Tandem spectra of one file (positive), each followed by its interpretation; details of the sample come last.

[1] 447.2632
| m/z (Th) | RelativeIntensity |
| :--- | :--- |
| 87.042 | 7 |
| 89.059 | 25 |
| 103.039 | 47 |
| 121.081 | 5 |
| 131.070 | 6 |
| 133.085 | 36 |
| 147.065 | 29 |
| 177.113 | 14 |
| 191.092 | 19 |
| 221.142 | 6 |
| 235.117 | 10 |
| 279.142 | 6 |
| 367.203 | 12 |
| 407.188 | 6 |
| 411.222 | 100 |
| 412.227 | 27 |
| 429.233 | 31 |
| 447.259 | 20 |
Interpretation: By mass alone: 103.039 C4H7O3+, 89.059 C4H9O2+. It comes off at 155 s.

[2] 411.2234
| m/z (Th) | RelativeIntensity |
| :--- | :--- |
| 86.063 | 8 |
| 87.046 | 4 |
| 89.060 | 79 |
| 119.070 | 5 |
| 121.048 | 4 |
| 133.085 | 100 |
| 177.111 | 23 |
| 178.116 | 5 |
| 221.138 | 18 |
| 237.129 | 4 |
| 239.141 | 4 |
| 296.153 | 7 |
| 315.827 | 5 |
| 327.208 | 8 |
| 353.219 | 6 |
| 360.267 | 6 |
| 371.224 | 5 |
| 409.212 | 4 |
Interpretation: Best ion formula, uncertain: C18H35O10+. This scan alone may not settle the call. Confidence 0.79. It comes off at 155 s.
Annotated peaks: 89.060 C4H9O2+ | 119.070 C5H11O3+ | 121.048 C4H9O4+ | 221.138 C10H21O5+

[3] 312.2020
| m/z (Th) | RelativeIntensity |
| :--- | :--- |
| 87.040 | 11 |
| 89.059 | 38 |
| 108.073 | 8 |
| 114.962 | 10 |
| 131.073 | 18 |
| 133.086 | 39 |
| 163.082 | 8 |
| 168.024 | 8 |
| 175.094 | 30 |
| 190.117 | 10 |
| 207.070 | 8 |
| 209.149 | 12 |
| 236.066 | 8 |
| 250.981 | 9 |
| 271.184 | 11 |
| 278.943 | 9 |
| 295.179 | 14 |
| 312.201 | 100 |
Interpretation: Best ion formula, uncertain: C13H30NO7+. It comes off at 156 s.

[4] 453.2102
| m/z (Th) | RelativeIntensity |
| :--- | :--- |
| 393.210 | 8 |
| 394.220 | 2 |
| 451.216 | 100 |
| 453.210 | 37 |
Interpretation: The ion is C18H38KO10+. This ion alone may not settle the call. Some main peaks are unassigned, so the spectrum may be mixed. It comes off at 156 s.

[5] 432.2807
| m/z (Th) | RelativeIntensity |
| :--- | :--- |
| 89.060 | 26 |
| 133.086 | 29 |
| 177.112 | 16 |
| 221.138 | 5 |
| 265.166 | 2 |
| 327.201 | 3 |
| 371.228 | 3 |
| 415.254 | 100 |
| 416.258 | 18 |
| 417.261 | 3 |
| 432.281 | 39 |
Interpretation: [M+NH4]+ of C18H38O10, probably Nonaethylene glycol, OCCOCCOCCOCCOCCOCCOCCOCCOCCO. Class: Organooxygen compounds. Confidence 0.87. It comes off at 157 s.
Annotated peaks: 89.060 C4H9O2+ | 221.138 C10H21O5+ | 415.254 C18H39O10+ (loss of NH3) | 432.281 C18H42NO10+ (precursor)
Structure candidates for C18H38O10 [M+NH4]+, most likely first: Nonaethylene glycol, OCCOCCOCCOCCOCCOCCOCCOCCOCCO 0.87 | something else 0.13

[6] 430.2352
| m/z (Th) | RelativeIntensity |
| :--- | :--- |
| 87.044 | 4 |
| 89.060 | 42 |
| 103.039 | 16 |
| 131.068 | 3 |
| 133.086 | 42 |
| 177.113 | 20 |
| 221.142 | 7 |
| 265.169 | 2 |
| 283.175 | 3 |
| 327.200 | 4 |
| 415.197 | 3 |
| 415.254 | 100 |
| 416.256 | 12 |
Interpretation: By mass alone: 103.039 C4H7O3+, 89.060 C4H9O2+. It comes off at 159 s.

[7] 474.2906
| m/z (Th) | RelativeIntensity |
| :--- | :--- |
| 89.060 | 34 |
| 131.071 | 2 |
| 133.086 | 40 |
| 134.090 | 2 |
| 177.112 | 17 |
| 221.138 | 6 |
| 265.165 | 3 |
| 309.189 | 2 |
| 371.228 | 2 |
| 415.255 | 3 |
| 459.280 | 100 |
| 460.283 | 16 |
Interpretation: Best ion formula, uncertain: C20H44NO11+. This spectrum alone may not be enough to confirm it. It comes off at 161 s.

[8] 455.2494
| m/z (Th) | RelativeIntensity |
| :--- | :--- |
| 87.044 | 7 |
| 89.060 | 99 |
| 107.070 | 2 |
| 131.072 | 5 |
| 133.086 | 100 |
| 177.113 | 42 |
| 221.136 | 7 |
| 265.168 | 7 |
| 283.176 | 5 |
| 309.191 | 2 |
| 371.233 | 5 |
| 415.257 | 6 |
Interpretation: Best ion formula, uncertain: C20H39O11+. This scan alone may not settle the call. Confidence 0.88. It comes off at 162 s.
Annotated peaks: 87.044 C4H7O2+ | 89.060 C4H9O2+

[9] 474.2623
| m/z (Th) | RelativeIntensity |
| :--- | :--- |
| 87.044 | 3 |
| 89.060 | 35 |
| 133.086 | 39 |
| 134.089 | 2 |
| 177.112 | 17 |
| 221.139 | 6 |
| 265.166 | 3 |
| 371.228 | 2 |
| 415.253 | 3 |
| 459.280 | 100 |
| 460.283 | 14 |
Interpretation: By mass alone: 89.060 C4H9O2+. It comes off at 163 s.

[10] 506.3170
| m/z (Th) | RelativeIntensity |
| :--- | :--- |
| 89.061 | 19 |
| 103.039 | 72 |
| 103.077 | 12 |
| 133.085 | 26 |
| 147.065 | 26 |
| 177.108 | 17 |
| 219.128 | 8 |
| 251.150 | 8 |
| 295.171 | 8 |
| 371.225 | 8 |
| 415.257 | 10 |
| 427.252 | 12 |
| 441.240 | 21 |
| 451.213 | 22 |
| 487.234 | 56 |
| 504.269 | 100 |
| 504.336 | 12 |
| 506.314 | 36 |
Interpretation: C21H48NO12+; most likely C21H44O12 as [M+NH4]+. No structure assigned. Some main peaks are unassigned, so the spectrum may be mixed. It comes off at 165 s.

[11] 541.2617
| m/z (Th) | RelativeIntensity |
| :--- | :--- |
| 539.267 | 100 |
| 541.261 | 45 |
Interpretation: Best ion formula, uncertain: C22H46KO12+. This ion alone may not settle the call. Some main peaks are unassigned, so the spectrum may be mixed. It comes off at 168 s.

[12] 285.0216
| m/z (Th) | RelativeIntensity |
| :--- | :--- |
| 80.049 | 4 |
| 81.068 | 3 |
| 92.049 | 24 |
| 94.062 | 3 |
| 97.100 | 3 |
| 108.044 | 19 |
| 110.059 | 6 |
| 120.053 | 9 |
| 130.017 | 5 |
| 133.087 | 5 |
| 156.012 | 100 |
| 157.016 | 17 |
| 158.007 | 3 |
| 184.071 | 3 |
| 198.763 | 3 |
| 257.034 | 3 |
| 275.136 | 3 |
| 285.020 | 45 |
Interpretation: [M+H]+ of C10H9ClN4O2S, probably Sulfachloropyridazine, Nc1ccc(S(=O)(=O)Nc2ccc(Cl)nn2)cc1. Confidence 0.88. It comes off at 168 s.
Annotated peaks: 92.049 C6H6N+ | 108.044 C6H6NO+ | 110.059 C6H8NO+ | 130.017 C4H5ClN3+ | 156.012 C6H6NO2S+ | 285.020 C10H10ClN4O2S+ (precursor)
Structure candidates for C10H9ClN4O2S [M+H]+, most likely first: Sulfachloropyridazine, Nc1ccc(S(=O)(=O)Nc2ccc(Cl)nn2)cc1 0.88 | Sulfaclozine, Nc1ccc(S(=O)(=O)Nc2cncc(Cl)n2)cc1 0.04 | something else 0.08

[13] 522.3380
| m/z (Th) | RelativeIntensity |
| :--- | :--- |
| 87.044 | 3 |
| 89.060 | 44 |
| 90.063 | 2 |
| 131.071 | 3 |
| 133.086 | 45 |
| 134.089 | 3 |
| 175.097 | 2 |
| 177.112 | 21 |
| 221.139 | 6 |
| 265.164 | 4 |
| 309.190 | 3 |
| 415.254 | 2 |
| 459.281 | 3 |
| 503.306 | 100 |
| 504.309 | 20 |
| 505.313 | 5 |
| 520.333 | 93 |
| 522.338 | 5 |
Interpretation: By mass alone: 89.060 C4H9O2+. It comes off at 168 s.

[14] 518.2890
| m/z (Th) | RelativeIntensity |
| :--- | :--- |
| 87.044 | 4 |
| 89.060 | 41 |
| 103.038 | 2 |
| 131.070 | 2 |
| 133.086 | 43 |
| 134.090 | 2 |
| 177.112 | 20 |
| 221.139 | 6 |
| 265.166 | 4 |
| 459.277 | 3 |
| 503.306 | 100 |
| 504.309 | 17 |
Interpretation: By mass alone: 89.060 C4H9O2+. It comes off at 169 s.

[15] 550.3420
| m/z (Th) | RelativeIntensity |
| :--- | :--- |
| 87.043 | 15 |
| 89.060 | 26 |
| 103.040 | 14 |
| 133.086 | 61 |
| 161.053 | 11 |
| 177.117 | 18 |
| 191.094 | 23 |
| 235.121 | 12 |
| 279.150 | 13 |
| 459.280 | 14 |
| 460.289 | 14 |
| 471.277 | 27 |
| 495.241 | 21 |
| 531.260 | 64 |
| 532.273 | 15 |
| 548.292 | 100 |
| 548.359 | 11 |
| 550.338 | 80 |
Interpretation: Precursor loses C3H9NO2 to 459.280. By mass alone: 103.040 C4H7O3+, 89.060 C4H9O2+. It comes off at 170 s.

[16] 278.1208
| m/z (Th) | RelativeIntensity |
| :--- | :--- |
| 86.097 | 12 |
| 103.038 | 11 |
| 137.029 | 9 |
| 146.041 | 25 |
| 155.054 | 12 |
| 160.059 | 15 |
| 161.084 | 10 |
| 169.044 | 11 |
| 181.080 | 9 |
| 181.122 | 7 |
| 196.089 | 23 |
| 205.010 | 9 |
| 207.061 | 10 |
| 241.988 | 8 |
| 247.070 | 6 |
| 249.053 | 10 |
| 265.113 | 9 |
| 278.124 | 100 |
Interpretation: By mass alone: 103.038 C4H7O3+, 86.097 C5H12N+. It comes off at 170 s.

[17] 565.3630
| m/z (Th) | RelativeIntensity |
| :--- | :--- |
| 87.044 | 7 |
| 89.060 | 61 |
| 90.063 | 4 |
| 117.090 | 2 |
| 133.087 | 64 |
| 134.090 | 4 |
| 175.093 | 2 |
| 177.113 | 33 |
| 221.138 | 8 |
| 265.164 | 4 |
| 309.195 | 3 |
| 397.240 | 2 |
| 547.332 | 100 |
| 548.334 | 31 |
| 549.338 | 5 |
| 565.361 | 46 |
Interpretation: By mass alone: 89.060 C4H9O2+, 87.044 C4H7O2+. It comes off at 171 s.

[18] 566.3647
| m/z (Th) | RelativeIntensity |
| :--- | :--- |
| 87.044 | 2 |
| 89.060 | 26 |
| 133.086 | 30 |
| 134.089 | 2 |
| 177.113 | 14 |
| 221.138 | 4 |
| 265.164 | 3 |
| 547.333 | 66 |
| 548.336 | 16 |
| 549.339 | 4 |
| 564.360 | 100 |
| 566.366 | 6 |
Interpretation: By mass alone: 89.060 C4H9O2+. It comes off at 172 s.

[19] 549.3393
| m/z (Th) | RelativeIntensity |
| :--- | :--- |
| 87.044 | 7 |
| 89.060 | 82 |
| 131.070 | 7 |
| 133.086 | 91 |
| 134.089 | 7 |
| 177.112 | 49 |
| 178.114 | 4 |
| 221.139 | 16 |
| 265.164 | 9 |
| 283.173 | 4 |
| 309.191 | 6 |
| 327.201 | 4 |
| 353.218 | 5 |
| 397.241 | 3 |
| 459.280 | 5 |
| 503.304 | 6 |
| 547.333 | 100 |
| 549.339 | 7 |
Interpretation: By mass alone: 89.060 C4H9O2+, 87.044 C4H7O2+. It comes off at 172 s.

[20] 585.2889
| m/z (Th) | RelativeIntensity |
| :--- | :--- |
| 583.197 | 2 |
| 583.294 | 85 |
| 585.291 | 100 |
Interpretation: Best ion formula, uncertain: C24H50KO13+. This scan alone may not settle the call. It comes off at 172 s.

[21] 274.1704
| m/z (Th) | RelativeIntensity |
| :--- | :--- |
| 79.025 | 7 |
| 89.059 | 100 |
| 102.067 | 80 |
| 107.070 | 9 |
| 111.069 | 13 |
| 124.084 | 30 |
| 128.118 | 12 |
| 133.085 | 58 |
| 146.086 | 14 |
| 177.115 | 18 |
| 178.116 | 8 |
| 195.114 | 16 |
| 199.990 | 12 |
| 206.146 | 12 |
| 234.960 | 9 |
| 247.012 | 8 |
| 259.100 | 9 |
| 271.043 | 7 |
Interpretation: By mass alone: 128.118 C6H14N3+. It comes off at 173 s.

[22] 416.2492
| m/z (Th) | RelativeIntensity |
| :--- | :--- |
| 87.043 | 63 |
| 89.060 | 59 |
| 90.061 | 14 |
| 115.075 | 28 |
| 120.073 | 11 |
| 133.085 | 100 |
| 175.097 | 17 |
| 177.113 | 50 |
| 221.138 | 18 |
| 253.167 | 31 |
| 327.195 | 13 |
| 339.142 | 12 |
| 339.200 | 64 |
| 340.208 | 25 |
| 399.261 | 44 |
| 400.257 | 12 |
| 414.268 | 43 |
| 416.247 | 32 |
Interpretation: Best ion formula, uncertain: C17H38NO10+. This ion alone may not settle the call. Confidence 0.67. It comes off at 175 s.
Annotated peaks: 87.043 C4H7O2+ | 89.060 C4H9O2+ | 115.075 C6H11O2+ | 175.097 C8H15O4+ | 221.138 C10H21O5+ | 253.167 C14H23NO3+• | 339.200 C15H31O8+ (loss of C2H7NO2) | 416.247 C17H38NO10+ (precursor)

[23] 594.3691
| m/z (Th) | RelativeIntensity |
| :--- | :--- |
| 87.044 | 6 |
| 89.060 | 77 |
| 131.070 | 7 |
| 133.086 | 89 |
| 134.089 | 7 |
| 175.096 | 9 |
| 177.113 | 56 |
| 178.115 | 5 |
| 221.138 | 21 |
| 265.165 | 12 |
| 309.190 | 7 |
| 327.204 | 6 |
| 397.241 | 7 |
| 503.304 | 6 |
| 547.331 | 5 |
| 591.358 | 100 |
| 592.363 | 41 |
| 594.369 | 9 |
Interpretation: C25H56NO14+; most likely C25H52O14 as [M+NH4]+. No structure assigned. Confidence 0.89. It comes off at 176 s.
Annotated peaks: 87.044 C4H7O2+ | 89.060 C4H9O2+ | 131.070 C6H11O3+ | 175.096 C8H15O4+ | 221.138 C10H21O5+ | 265.165 C12H25O6+ | 309.190 C14H29O7+ | 503.304 C22H47O12+ (loss of C3H9NO2) | 547.331 C24H51O13+ (loss of CH5NO)
Structure candidates for C25H52O14 [M+NH4]+, most likely first: OCCOCCOCCOCCOCCOCCOCCOCCOCCOCCOCCOCCOCO (in silico) 0.08 | OCCOCCOCCOCCOCCOCCOCCOCCOCCOCCOCCOCC(O)CO (in silico) 0.05 | something else 0.87

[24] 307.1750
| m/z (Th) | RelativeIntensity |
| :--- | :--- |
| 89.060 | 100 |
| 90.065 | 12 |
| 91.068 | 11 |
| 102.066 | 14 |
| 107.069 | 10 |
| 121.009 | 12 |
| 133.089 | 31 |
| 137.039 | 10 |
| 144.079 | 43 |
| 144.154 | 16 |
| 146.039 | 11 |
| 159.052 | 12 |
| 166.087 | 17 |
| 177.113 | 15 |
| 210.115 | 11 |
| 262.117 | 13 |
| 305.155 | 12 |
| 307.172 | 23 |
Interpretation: Precursor loses C2H7N to 262.117. By mass alone: 107.069 C4H11O3+, 89.060 C4H9O2+. It comes off at 176 s.

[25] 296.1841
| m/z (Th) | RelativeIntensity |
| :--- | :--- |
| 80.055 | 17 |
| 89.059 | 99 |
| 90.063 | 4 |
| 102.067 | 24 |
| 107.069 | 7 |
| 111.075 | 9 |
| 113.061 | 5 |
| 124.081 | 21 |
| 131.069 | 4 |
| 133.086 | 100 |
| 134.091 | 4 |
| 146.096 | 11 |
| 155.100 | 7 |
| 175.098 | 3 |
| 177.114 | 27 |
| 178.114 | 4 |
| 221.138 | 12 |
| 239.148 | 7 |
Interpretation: C16H26NO4+; most likely C16H25NO4 as [M+H]+. No structure assigned. This scan alone may not settle the call. Confidence 0.73. It comes off at 177 s.
Annotated peaks: 131.069 C6H11O3+ | 146.096 C10H12N+

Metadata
Organism or sample type: Homo sapiens
Acquired on: maXis
Study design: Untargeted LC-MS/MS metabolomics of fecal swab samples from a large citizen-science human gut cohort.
Material: feces
Extract: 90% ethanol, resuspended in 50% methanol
Data set: AmericanGut3K dataset
Accession: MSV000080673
